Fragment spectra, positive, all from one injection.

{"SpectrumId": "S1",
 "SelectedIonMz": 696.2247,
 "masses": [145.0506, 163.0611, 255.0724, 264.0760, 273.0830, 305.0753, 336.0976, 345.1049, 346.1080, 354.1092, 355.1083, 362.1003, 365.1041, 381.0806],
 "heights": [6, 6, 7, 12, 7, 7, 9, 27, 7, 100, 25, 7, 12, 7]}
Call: Formula candidates: C42H34NO9+ (score 0.10, explains 100%). Elutes at 21 s.

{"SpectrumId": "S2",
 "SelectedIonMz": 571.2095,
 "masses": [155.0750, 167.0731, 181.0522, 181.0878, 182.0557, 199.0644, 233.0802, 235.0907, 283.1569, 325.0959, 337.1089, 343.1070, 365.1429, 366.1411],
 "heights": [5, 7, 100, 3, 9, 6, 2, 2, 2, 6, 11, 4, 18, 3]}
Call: Tentative composition C26H35O14+. This scan alone may not settle the call. Some main peaks are unassigned, so the spectrum may be mixed. Elutes at 186 s.

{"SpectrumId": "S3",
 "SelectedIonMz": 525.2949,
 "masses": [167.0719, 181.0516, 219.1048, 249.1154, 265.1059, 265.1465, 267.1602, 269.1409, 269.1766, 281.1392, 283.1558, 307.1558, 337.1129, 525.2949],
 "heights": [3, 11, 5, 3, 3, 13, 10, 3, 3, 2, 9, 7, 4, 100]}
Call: Likely undecaethylene glycol, OCCOCCOCCOCCOCCOCCOCCOCCOCCOCCOCCO (C22H46O12, [M+Na]+). This ion alone may not settle the call. Elutes at 195 s.
Peaks:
167.0719 = C9H11O3+
181.0516 = C9H9O4+
249.1154 = C14H17O4+
265.1465 = C15H21O4+
269.1409 = C14H21O5+
269.1766 = C15H25O4+
283.1558 = C15H23O5+
337.1129 = C11H22NaO10+
525.2949 = C22H46NaO12+ precursor

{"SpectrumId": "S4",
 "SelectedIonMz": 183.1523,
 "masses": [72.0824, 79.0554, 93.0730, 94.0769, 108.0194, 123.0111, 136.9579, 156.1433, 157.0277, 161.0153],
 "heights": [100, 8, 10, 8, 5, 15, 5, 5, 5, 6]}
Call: Low-mass fragments fit 79.0554 C6H7+, 72.0824 C4H10N+. Elutes at 219 s.

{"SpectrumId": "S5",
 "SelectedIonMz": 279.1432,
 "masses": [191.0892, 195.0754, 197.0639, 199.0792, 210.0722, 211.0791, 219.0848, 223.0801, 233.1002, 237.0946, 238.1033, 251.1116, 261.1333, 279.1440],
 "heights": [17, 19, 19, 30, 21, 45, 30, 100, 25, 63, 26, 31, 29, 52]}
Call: Formula candidates: C16H23O2S+ (score 0.15, explains 88%). Losses from the precursor: C2H4 to 251.1116, C3H6 to 237.0946, C4H8 to 223.0801, C5H8 to 211.0791. Elutes at 226 s.

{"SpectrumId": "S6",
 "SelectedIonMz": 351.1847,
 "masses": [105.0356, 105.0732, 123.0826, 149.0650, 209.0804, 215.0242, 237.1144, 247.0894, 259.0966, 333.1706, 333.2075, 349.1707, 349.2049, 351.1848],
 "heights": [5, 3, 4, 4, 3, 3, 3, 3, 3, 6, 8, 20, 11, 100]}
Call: Low-mass fragments fit 123.0826 C8H11O+. Elutes at 229 s.

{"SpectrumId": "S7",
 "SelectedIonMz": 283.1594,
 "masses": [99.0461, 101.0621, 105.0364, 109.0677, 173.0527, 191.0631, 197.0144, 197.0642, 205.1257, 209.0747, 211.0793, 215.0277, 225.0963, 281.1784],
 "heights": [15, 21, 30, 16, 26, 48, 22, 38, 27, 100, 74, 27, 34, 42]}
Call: Unassigned. Elutes at 232 s.

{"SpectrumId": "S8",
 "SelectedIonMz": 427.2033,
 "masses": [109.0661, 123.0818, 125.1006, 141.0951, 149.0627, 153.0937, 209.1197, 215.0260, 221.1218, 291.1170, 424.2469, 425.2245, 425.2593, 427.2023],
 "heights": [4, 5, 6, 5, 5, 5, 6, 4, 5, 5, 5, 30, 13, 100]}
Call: Not annotated. Elutes at 263 s.

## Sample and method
Organism or sample type: Homo sapiens
Acquired on: maXis
Preparation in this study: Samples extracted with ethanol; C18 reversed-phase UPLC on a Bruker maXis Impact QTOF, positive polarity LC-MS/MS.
Material: oral cavity swab
Clinical group: healthy late preterm infant
Method: C18 RP-UPLC maXis Impact positive mode
MassIVE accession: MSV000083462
